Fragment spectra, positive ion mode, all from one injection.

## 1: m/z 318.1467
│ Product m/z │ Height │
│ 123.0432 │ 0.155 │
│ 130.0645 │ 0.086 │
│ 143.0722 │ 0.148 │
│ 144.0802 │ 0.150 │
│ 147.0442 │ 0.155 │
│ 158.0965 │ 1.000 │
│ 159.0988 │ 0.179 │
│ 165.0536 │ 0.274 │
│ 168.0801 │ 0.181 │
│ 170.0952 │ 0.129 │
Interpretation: Fragments with one fitting formula: 158.0965 C11H12N+, 144.0802 C10H10N+, 130.0645 C9H8N+. Tentative formulas, best first: C14H25NO5P+ (66% of fragment height). Observed at 1.2 min.

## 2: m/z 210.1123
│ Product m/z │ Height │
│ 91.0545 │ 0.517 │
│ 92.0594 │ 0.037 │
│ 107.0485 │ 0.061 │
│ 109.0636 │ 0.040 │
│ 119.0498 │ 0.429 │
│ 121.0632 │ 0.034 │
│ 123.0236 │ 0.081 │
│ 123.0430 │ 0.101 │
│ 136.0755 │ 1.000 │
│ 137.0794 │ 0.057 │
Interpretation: Neutral losses: C3H9NO2 to 119.0498. Fragments with one fitting formula: 136.0755 C8H10NO+, 91.0545 C7H7+. Observed at 1.4 min.

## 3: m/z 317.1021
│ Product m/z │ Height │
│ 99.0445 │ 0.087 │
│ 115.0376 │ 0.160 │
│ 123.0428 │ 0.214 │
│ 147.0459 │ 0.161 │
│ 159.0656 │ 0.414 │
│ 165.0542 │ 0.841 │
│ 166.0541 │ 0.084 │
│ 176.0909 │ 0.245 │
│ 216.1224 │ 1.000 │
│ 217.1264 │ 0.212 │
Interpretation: Ion formula C17H17O6+; adduct and structure open. A better scan would help confirm this. Observed at 1.5 min.

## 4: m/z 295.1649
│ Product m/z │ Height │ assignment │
│ 91.0543 │ 0.125 │ C7H7+ │
│ 118.0644 │ 0.085 │ C8H8N+ │
│ 119.0473 │ 0.125 │  │
│ 120.0810 │ 0.126 │ C8H10N+ │
│ 136.0756 │ 1.000 │ C8H10NO+ │
│ 137.0784 │ 0.089 │  │
│ 164.9852 │ 0.113 │  │
│ 170.0950 │ 0.104 │  │
│ 230.1159 │ 0.120 │  │
│ 248.1293 │ 0.073 │  │
Interpretation: [M+H]+ of C15H22N2O4; probably H-Tyr-Ile-OH, CCC(C)C(NC(=O)C(N)Cc1ccc(O)cc1)C(=O)O or a near isomer. Observed at 1.5 min.
Ranked candidates for C15H22N2O4 [M+H]+: H-Tyr-Ile-OH, CCC(C)C(NC(=O)C(N)Cc1ccc(O)cc1)C(=O)O: 0.34 | H-Tyr-Leu-OH, CC(C)CC(NC(=O)C(N)Cc1ccc(O)cc1)C(=O)O: 0.19 | H-Leu-Tyr-OH, CC(C)CC(N)C(=O)NC(Cc1ccc(O)cc1)C(=O)O: 0.04 | something else: 0.43

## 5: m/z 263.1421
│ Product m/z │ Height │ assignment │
│ 86.0977 │ 0.144 │  │
│ 104.0530 │ 0.348 │ C4H10NS+ │
│ 120.0806 │ 1.000 │ C8H10N+ │
│ 121.0821 │ 0.101 │  │
│ 131.0023 │ 0.101 │  │
│ 141.1014 │ 0.100 │ C7H13N2O+ │
│ 149.0123 │ 0.224 │  │
│ 167.0244 │ 0.135 │  │
│ 172.1160 │ 0.152 │ C9H18NS+ (C2H5NO3 lost) │
│ 215.1371 │ 0.094 │  │
Interpretation: Tentative composition C11H23N2O3S+. This spectrum alone may not be enough to confirm it. Observed at 1.6 min.
Ranked candidates for C11H22N2O3S [M+H]+: Leu-met, CSCCC(NC(=O)C(N)CC(C)C)C(=O)O: 0.11 | H-Ile-Met-OH, CCC(C)C(N)C(=O)NC(CCSC)C(=O)O: 0.04 | something else: 0.85

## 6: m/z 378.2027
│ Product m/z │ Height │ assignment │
│ 70.0644 │ 0.173 │ C4H8N+ │
│ 72.0823 │ 0.071 │  │
│ 116.0702 │ 0.066 │ C5H10NO2+ │
│ 120.0822 │ 0.056 │  │
│ 136.0761 │ 0.230 │ C8H10NO+ │
│ 165.0570 │ 0.064 │  │
│ 169.1335 │ 1.000 │ C9H17N2O+ │
│ 182.0817 │ 0.076 │ C9H12NO3+ │
│ 197.1276 │ 0.129 │ C10H17N2O2+ │
│ 281.1511 │ 0.090 │  │
Interpretation: Tentatively Pro-Val-Tyr, CC(C)C(NC(=O)C1CCCN1)C(=O)NC(Cc1ccc(O)cc1)C(=O)O or a related isomer (C19H27N3O5, [M+H]+). Observed at 1.6 min.
Ranked candidates for C19H27N3O5 [M+H]+: Pro-Val-Tyr, CC(C)C(NC(=O)C1CCCN1)C(=O)NC(Cc1ccc(O)cc1)C(=O)O: 0.67 | something else: 0.33

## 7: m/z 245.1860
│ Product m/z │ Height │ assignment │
│ 81.0688 │ 0.053 │  │
│ 84.0804 │ 0.064 │ C5H10N+ │
│ 85.0287 │ 0.915 │ C4H5O2+ │
│ 86.0315 │ 0.098 │  │
│ 86.0964 │ 1.000 │ C5H12N+ │
│ 87.0991 │ 0.060 │  │
│ 102.0901 │ 0.133 │  │
│ 131.0012 │ 0.083 │  │
│ 144.1004 │ 0.096 │  │
│ 149.0131 │ 0.077 │  │
Interpretation: Tentatively Leucylleucine, CC(C)CC(N)C(=O)NC(CC(C)C)C(=O)O or a related isomer (C12H24N2O3, [M+H]+). Observed at 1.8 min.
Ranked candidates for C12H24N2O3 [M+H]+: Leucylleucine, CC(C)CC(N)C(=O)NC(CC(C)C)C(=O)O: 0.53 | H-Leu-Ile-OH, CCC(C)C(NC(=O)C(N)CC(C)C)C(=O)O: 0.05 | H-Ile-Leu-OH, CCC(C)C(N)C(=O)NC(CC(C)C)C(=O)O: 0.04 | Isoleucylisoleucine, CCC(C)C(N)C(=O)NC(C(=O)O)C(C)CC: 0.03 | something else: 0.35

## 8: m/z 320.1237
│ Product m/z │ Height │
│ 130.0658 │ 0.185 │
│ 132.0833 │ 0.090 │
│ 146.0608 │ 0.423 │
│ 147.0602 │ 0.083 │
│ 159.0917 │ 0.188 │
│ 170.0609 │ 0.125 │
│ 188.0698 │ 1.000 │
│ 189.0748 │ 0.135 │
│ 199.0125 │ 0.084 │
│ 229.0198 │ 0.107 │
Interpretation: Fragments with one fitting formula: 159.0917 C10H11N2+. Observed at 1.8 min.

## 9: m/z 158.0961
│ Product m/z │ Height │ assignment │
│ 93.0212 │ 0.224 │  │
│ 115.0546 │ 0.167 │ C9H7+ (C2H5N lost) │
│ 116.0640 │ 0.087 │  │
│ 117.0582 │ 0.127 │  │
│ 130.0656 │ 0.109 │ C9H8N+ (C2H4 lost) │
│ 142.0630 │ 0.091 │  │
│ 143.0719 │ 1.000 │ C10H9N+• │
│ 144.0757 │ 0.154 │  │
│ 156.0806 │ 0.080 │  │
│ 158.0964 │ 0.215 │ C11H12N+ precursor │
Interpretation: Likely formula C11H11N ([M+H]+, ion C11H12N+). A better scan would help confirm this. Observed at 1.9 min.

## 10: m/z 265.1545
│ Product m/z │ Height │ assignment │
│ 72.0816 │ 0.429 │ C4H10N+ │
│ 89.0385 │ 0.189 │ C7H5+ │
│ 117.0330 │ 0.209 │ C8H5O+ │
│ 120.0804 │ 0.755 │ C8H10N+ │
│ 131.0019 │ 0.288 │  │
│ 135.0435 │ 0.414 │ C8H7O2+ │
│ 145.0280 │ 0.151 │ C9H5O2+ │
│ 149.0127 │ 0.343 │  │
│ 163.0387 │ 1.000 │ C9H7O3+ │
│ 167.0227 │ 0.197 │  │
Interpretation: Tentatively Valylphenylalanine, CC(C)C(N)C(=O)NC(Cc1ccccc1)C(=O)O or a related isomer (C14H20N2O3, [M+H]+). Observed at 2.1 min.

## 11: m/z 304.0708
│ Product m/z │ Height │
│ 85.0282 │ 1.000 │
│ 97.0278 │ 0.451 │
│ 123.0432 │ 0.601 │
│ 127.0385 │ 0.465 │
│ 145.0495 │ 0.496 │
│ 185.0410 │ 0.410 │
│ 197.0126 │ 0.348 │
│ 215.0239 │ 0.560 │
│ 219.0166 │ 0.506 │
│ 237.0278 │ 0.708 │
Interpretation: Reads as metal adduct ion. Observed at 2.2 min.

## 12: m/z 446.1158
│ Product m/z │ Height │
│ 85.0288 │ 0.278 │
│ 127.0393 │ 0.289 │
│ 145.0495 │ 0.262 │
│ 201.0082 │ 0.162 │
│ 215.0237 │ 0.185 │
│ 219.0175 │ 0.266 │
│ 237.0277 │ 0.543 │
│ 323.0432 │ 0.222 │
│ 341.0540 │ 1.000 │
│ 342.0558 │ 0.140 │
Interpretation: Fragments with one fitting formula: 145.0495 C6H9O4+, 127.0393 C6H7O3+, 85.0288 C4H5O2+. Observed at 2.2 min.

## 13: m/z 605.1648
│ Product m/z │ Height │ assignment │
│ 123.0432 │ 0.125 │ C7H7O2+ │
│ 153.0542 │ 1.000 │ C8H9O3+ │
│ 163.0384 │ 0.419 │ C9H7O3+ │
│ 193.0502 │ 0.210 │ C10H9O4+ │
│ 273.0760 │ 0.144 │ C15H13O5+ │
│ 297.0752 │ 0.215 │ C17H13O5+ │
│ 301.0704 │ 0.212 │ C16H13O6+ │
│ 313.0695 │ 0.132 │ C17H13O6+ │
│ 315.0863 │ 0.319 │ C17H15O6+ │
│ 435.1073 │ 0.133 │ C24H19O8+ │
Interpretation: Likely formula C32H28O12 ([M+H]+, ion C32H29O12+). Likely class: Flavonoids. Observed at 2.7 min.

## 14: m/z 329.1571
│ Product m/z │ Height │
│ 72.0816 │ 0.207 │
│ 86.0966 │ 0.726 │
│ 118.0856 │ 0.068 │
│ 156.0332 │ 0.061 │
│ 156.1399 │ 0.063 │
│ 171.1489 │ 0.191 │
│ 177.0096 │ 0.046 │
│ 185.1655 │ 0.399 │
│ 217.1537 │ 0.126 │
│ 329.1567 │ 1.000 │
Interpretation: Fragments with one fitting formula: 171.1489 C9H19N2O+, 118.0856 C5H12NO2+, 86.0966 C5H12N+. Observed at 2.9 min.

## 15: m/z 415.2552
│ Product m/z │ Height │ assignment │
│ 85.0284 │ 0.122 │ C4H5O2+ │
│ 97.0277 │ 0.184 │ C5H5O2+ │
│ 115.0385 │ 0.131 │ C5H7O3+ │
│ 116.0693 │ 0.210 │  │
│ 145.0506 │ 0.280 │ C7H5N4+ │
│ 157.0977 │ 0.175 │ C7H13N2O2+ │
│ 159.1121 │ 0.127 │ C7H15N2O2+ │
│ 173.1272 │ 1.000 │ C8H17N2O2+ │
│ 201.1225 │ 0.258 │ C9H17N2O3+ │
│ 202.1071 │ 0.165 │ C9H16NO4+ │
Interpretation: Likely formula C19H34N4O6 ([M+H]+, ion C19H35N4O6+). A better scan would help confirm this. Observed at 3.0 min.

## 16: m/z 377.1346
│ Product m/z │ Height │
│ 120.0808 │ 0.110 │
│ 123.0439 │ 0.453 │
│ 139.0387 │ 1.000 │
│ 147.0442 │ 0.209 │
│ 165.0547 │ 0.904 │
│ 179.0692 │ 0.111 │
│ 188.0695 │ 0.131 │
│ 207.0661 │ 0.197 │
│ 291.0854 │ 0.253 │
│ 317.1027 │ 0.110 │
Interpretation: Fragments with one fitting formula: 139.0387 C7H7O3+, 123.0439 C7H7O2+, 120.0808 C8H10N+. Observed at 3.0 min.

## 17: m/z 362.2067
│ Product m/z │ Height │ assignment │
│ 70.0655 │ 0.202 │ C4H8N+ │
│ 86.0971 │ 0.424 │ C5H12N+ │
│ 120.0800 │ 0.184 │ C8H10N+ │
│ 141.1004 │ 0.165 │  │
│ 156.1028 │ 0.373 │  │
│ 169.1332 │ 0.150 │ C9H17N2O+ │
│ 201.1239 │ 0.801 │ C9H17N2O3+ │
│ 202.1258 │ 0.109 │  │
│ 263.1394 │ 1.000 │ C14H19N2O3+ (C5H9NO lost) │
│ 264.1394 │ 0.120 │  │
Interpretation: Tentative composition C19H28N3O4+. Observed at 3.0 min.
Ranked candidates for C19H27N3O4 [M+H]+: Val-Pro-Phe, CC(C)C(N)C(=O)N1CCCC1C(=O)NC(Cc1ccccc1)C(=O)O: 0.12 | something else: 0.88

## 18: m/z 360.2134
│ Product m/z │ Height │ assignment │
│ 86.0966 │ 0.450 │ C5H12N+ │
│ 120.0810 │ 0.139 │ C8H10N+ │
│ 123.0437 │ 0.149 │ C7H7O2+ │
│ 141.1005 │ 0.179 │  │
│ 156.1016 │ 0.227 │ C8H14NO2+ │
│ 158.0960 │ 0.150 │ C11H12N+ │
│ 159.0906 │ 0.178 │ C10H11N2+ │
│ 183.1128 │ 0.164 │ C9H15N2O2+ │
│ 201.1231 │ 1.000 │ C9H17N2O3+ │
│ 214.1434 │ 0.215 │ C11H20NO3+ │
Interpretation: Likely formula C16H29N3O6 ([M+H]+, ion C16H30N3O6+). Likely class: Polypeptides. A better scan would help confirm this. Observed at 3.1 min.
Ranked candidates for C16H29N3O6 [M+H]+: Asp-Ile-Ile, CCC(C)C(NC(=O)C(NC(=O)C(N)CC(=O)O)C(C)CC)C(=O)O: 0.09 | Asp-Leu-Ile, CCC(C)C(NC(=O)C(CC(C)C)NC(=O)C(N)CC(=O)O)C(=O)O: 0.06 | Asp-Leu-Leu, CC(C)CC(NC(=O)C(CC(C)C)NC(=O)C(N)CC(=O)O)C(=O)O: 0.06 | Asp-Ile-Leu, CCC(C)C(NC(=O)C(N)CC(=O)O)C(=O)NC(CC(C)C)C(=O)O: 0.06 | something else: 0.73

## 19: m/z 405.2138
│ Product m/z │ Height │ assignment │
│ 86.0953 │ 0.159 │  │
│ 146.0587 │ 0.094 │  │
│ 159.0915 │ 0.159 │ C10H11N2+ │
│ 165.0545 │ 0.104 │ C9H9O3+ │
│ 173.1283 │ 0.079 │ C8H17N2O2+ │
│ 188.0705 │ 1.000 │ C11H10NO2+ │
│ 189.0740 │ 0.109 │  │
│ 191.0706 │ 0.085 │ C11H11O3+ │
│ 205.0968 │ 0.443 │ C11H13N2O2+ │
│ 292.1282 │ 0.281 │ C14H18N3O4+ │
Interpretation: Tentatively CCC(C)C(N)C(=O)NC(CO)C(=O)NC(Cc1c[nH]c2ccccc12)C(=O)O or a related isomer (C20H28N4O5, [M+H]+). Observed at 3.3 min.
Ranked candidates for C20H28N4O5 [M+H]+: CCC(C)C(N)C(=O)NC(CO)C(=O)NC(Cc1c[nH]c2ccccc12)C(=O)O: 0.06 | CC(C)CC(N)C(=O)NC(CO)C(=O)NC(Cc1c[nH]c2ccccc12)C(=O)O: 0.05 | something else: 0.89

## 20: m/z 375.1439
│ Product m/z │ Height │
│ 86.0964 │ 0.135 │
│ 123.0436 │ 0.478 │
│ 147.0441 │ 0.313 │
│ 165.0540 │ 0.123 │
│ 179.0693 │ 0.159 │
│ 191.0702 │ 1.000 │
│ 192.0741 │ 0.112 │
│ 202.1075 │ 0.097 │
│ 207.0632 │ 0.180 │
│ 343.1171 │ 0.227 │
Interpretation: Neutral losses: CH4O to 343.1171. Fragments with one fitting formula: 123.0436 C7H7O2+, 86.0964 C5H12N+. Observed at 3.4 min.

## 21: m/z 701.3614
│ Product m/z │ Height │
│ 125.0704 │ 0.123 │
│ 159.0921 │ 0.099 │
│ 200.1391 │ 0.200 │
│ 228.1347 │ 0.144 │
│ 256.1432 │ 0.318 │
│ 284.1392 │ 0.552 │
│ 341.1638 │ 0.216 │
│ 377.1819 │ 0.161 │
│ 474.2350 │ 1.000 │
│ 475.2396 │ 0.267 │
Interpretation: Fragments with one fitting formula: 125.0704 C6H9N2O+. Tentative formulas, best first: C39H47F2N6O4+ (100% of fragment height); C36H48F3N6O5+ (100% of fragment height). Observed at 3.7 min.

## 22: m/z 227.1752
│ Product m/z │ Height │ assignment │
│ 72.0453 │ 0.231 │ C3H6NO+ │
│ 86.0972 │ 0.850 │ C5H12N+ │
│ 93.0203 │ 0.171 │ C5H3NO+• │
│ 98.0962 │ 0.244 │ C6H12N+ │
│ 112.0284 │ 0.175 │  │
│ 114.0909 │ 0.814 │ C6H12NO+ │
│ 154.1596 │ 1.000 │ C10H20N+ (C2H3NO2 lost) │
│ 182.1539 │ 0.720 │ C11H20NO+ (CH3NO lost) │
│ 183.1575 │ 0.152 │  │
│ 227.1766 │ 0.172 │ C12H23N2O2+ precursor │
Interpretation: Tentative composition C12H23N2O2+. This spectrum alone may not be enough to confirm it. Observed at 3.9 min.

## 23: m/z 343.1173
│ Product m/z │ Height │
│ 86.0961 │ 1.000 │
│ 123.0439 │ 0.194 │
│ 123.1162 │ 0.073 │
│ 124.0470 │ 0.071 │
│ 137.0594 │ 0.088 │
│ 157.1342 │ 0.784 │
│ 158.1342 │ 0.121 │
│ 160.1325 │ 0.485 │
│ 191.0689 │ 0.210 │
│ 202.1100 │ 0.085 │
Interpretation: Fragments with one fitting formula: 123.1162 C9H15+, 123.0439 C7H7O2+, 86.0961 C5H12N+. Observed at 3.9 min.

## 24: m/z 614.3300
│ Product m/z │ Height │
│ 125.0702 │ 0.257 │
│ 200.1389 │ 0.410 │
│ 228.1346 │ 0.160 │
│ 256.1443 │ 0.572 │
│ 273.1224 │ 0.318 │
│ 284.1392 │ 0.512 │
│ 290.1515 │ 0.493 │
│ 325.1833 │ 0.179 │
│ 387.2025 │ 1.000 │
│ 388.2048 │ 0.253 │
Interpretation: No annotation. Observed at 3.9 min.

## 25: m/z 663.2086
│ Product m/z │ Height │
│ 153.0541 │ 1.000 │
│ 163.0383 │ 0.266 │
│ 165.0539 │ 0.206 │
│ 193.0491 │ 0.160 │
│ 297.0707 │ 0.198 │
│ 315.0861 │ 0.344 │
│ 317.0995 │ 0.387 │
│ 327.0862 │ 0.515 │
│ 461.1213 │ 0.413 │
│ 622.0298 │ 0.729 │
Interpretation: Fragments with one fitting formula: 153.0541 C8H9O3+. Observed at 4.1 min.

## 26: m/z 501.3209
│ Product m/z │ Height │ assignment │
│ 123.0803 │ 0.180 │ C8H11O+ │
│ 173.1330 │ 0.169 │ C13H17+ │
│ 185.1327 │ 0.176 │ C14H17+ │
│ 187.1483 │ 0.281 │ C14H19+ │
│ 419.2946 │ 0.239 │ C29H39O2+ (CH6O4 lost) │
│ 437.3047 │ 0.378 │ C29H41O3+ (CH2O2 + H2O lost) │
│ 457.2950 │ 1.000 │ C28H41O5+ (C2H4O lost) │
│ 458.3009 │ 0.375 │  │
│ 465.3013 │ 0.159 │  │
│ 483.3110 │ 0.258 │ C30H43O5+ (H2O lost) │
Interpretation: Likely formula C30H44O6 ([M+H]+, ion C30H45O6+). Observed at 4.2 min.

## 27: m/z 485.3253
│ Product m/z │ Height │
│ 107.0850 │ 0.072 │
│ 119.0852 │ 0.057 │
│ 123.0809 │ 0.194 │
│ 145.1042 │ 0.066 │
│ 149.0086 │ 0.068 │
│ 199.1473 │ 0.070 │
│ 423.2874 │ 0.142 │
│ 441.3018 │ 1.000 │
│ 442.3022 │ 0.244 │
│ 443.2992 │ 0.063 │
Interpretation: Ion formula C30H45O5+; adduct and structure open. A better scan would help confirm this. Observed at 5.6 min.

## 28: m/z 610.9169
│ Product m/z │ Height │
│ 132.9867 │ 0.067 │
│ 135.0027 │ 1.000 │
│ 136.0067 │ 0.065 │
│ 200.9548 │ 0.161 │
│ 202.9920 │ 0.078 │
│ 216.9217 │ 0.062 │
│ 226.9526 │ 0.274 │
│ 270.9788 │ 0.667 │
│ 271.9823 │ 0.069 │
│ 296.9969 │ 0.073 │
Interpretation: Reads as inorganic or metal-containing ion. Observed at 12.1 min.

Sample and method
Organism or sample type: Malus domestica
Acquired on: maXis
Sample metadata: strain: Granny; material: apple cider
